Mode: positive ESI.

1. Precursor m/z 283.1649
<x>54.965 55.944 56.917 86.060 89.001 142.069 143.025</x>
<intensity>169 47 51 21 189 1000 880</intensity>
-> Ion formula probably C14H23N2O4+. This scan alone may not settle the call. Some main peaks are unassigned, so the spectrum may be mixed. Eluted at 1799 s.

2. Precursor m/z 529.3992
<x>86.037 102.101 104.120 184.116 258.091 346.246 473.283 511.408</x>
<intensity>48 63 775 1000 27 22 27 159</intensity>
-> Ion formula probably C32H53N2O4+. This scan alone may not settle the call. Some main peaks are unassigned, so the spectrum may be mixed. Eluted at 1800 s.

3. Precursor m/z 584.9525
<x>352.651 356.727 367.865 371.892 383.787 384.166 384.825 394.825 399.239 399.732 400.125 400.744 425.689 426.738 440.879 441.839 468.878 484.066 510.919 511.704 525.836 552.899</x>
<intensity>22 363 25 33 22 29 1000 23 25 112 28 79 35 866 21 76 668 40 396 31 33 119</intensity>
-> Reads as inorganic or metal-containing ion. Confidence 0.65. Eluted at 1800 s.

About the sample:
Organism: Homo sapiens
MS platform: Orbitrap Eclipse
Material: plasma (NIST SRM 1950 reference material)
Method: MS/MS in quadrupole linear ion trap
Dataset: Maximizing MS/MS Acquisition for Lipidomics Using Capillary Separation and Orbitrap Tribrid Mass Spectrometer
